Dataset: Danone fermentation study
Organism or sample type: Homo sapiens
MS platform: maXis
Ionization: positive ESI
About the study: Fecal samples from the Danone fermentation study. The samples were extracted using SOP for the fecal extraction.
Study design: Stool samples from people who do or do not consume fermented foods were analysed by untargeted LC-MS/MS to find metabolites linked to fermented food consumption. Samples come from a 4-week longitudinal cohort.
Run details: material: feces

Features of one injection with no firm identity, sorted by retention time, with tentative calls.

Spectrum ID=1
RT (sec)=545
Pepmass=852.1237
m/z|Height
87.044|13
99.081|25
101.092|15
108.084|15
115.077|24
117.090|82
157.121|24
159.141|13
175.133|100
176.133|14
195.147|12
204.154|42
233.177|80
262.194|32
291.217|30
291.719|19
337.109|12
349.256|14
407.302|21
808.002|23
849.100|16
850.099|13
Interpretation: By mass alone: 99.081 C6H11O+, 87.044 C4H7O2+. Formula: undetermined. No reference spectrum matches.

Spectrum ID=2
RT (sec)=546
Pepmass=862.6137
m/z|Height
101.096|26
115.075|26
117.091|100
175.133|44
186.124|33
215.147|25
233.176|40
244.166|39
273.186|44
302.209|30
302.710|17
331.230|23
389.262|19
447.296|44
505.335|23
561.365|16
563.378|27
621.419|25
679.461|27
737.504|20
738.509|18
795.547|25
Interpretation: By mass alone: 117.091 C6H13O2+, 115.075 C6H11O2+, 101.096 C6H13O+. Formula: undetermined. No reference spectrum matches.

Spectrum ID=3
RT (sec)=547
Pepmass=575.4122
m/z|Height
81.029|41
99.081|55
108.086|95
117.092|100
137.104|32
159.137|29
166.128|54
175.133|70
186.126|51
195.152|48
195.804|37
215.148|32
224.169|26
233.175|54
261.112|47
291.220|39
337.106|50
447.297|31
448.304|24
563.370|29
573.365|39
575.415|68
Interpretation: By mass alone: 99.081 C6H11O+. Formula: undetermined. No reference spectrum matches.

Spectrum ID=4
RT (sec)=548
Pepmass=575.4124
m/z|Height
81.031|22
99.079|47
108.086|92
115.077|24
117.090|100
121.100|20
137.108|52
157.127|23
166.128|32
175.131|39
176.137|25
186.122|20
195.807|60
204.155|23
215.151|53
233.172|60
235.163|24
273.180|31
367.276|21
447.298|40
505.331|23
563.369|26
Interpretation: Formula: undetermined. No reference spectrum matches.

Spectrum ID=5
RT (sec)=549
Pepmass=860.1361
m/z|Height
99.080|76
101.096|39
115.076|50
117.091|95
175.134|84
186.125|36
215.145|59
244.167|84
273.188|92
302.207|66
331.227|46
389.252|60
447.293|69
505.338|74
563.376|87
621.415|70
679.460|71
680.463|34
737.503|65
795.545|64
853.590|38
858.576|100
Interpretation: By mass alone: 115.076 C6H11O2+. Formula: undetermined. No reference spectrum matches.

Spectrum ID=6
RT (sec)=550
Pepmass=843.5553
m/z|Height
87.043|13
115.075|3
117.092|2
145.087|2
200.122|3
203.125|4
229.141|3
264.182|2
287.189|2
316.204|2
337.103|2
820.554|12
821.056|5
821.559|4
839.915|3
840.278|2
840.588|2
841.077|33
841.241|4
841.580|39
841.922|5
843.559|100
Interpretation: By mass alone: 145.087 C7H13O3+, 87.043 C4H7O2+. Formula: undetermined. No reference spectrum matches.

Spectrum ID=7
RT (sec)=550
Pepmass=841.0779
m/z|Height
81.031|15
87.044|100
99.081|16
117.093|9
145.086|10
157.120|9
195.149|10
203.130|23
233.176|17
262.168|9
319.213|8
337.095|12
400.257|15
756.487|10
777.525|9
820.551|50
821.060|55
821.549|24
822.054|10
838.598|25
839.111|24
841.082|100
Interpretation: By mass alone: 99.081 C6H11O+, 87.044 C4H7O2+. Formula: undetermined. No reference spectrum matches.

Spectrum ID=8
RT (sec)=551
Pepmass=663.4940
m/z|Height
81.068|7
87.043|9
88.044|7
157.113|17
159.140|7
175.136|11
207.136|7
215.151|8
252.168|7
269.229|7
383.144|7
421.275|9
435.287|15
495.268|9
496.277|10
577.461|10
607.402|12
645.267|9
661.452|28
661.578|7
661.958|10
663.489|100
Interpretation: Tentative composition C36H68N2NaO7+. This scan alone may not settle the call.

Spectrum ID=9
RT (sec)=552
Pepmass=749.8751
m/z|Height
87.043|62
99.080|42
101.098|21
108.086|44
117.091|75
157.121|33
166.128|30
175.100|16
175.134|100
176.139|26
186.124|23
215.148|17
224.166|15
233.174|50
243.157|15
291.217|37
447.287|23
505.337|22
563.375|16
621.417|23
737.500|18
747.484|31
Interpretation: By mass alone: 99.080 C6H11O+, 87.043 C4H7O2+. Formula: undetermined. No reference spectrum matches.

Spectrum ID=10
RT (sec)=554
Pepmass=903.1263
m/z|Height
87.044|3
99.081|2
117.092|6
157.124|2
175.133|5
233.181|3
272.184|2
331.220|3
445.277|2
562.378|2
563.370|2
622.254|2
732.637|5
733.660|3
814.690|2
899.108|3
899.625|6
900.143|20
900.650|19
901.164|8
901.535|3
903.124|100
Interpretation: By mass alone: 99.081 C6H11O+, 87.044 C4H7O2+. Formula: undetermined. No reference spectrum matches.

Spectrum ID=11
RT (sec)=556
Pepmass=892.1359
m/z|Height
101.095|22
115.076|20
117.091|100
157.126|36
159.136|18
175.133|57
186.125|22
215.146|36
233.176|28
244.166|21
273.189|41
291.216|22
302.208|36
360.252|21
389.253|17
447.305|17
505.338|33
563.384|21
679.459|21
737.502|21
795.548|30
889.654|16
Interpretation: By mass alone: 117.091 C6H13O2+, 115.076 C6H11O2+. Formula: undetermined. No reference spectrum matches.

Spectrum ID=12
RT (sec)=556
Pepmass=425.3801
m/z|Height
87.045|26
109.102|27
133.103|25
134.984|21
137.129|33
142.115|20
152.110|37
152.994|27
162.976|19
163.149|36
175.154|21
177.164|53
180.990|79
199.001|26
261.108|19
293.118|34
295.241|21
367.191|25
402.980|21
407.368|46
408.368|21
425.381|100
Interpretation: Losses from the precursor: H2O to 407.368. By mass alone: 109.102 C8H13+, 87.045 C4H7O2+. Formula: undetermined. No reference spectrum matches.

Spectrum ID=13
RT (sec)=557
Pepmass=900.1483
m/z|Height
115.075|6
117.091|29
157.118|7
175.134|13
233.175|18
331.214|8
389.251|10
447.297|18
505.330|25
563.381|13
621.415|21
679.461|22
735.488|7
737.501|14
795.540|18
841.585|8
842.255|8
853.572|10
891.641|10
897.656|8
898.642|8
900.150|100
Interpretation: By mass alone: 117.091 C6H13O2+, 115.075 C6H11O2+. Formula: undetermined. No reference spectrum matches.

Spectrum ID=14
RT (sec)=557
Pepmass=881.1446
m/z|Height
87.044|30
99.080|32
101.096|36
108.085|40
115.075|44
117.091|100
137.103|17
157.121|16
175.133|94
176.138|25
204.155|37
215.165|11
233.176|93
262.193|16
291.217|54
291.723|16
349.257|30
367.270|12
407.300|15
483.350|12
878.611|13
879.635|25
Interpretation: By mass alone: 117.091 C6H13O2+, 99.080 C6H11O+, 87.044 C4H7O2+. Formula: undetermined. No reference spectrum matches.

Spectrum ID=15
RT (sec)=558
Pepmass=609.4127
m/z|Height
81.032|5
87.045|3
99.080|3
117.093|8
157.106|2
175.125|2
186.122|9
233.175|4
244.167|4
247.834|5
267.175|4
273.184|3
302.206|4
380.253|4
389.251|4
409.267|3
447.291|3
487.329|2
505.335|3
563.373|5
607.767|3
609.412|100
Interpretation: Losses from the precursor: C2H6O to 563.373. By mass alone: 99.080 C6H11O+. Formula: undetermined. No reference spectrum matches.

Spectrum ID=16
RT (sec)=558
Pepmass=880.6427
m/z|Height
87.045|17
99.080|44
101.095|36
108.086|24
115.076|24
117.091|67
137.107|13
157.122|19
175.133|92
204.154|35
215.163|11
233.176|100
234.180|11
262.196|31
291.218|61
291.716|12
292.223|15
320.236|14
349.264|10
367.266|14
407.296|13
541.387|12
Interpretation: By mass alone: 157.122 C9H17O2+, 137.107 C8H13N2+, 87.045 C4H7O2+. Formula: undetermined. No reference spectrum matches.

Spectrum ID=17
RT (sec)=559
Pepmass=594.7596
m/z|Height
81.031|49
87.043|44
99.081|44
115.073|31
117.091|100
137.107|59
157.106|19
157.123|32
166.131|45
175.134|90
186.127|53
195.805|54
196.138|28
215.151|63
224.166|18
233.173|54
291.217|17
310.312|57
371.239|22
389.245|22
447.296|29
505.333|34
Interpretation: By mass alone: 137.107 C8H13N2+, 117.091 C6H13O2+, 87.043 C4H7O2+. Formula: undetermined. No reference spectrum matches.

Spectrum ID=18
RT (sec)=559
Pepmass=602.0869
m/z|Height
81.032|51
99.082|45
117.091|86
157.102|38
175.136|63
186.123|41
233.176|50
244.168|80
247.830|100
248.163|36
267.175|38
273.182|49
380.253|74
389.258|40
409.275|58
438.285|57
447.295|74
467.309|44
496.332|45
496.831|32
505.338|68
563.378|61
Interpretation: By mass alone: 157.102 C12H13+, 117.091 C6H13O2+. Formula: undetermined. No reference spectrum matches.

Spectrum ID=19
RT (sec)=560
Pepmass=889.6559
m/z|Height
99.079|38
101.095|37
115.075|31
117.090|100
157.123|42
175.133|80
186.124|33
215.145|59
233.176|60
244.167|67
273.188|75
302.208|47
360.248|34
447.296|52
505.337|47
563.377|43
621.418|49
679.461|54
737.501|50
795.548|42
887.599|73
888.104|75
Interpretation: By mass alone: 157.123 C9H17O2+. Formula: undetermined. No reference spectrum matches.

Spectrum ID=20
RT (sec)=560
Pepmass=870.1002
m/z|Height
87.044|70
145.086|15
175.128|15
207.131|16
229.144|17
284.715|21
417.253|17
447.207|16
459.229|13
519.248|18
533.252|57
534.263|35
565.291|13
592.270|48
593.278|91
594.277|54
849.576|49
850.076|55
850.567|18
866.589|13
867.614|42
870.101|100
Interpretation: By mass alone: 145.086 C7H13O3+, 87.044 C4H7O2+. Formula: undetermined. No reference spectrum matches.

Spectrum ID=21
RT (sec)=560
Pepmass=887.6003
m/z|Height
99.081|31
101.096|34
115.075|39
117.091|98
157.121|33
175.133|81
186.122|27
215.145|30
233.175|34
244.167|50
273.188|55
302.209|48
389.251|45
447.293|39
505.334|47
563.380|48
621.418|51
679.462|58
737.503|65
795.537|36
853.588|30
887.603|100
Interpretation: By mass alone: 115.075 C6H11O2+, 99.081 C6H11O+. Formula: undetermined. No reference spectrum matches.

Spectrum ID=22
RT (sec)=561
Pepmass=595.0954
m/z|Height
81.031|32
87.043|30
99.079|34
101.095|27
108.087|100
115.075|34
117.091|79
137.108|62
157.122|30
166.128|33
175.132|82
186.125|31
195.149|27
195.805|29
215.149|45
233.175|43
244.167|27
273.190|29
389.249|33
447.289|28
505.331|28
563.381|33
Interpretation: By mass alone: 137.108 C8H13N2+, 115.075 C6H11O2+. Formula: undetermined. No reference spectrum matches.
